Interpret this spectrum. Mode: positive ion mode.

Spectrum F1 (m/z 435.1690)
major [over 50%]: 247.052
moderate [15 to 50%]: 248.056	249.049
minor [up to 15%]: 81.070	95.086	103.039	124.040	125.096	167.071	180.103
Ion formula probably C18H28NO11+. The selected precursor is its M+1 isotope peak. It comes off at 3.5 min.

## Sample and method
Species: Homo sapiens
Acquired on: Q Exactive
Study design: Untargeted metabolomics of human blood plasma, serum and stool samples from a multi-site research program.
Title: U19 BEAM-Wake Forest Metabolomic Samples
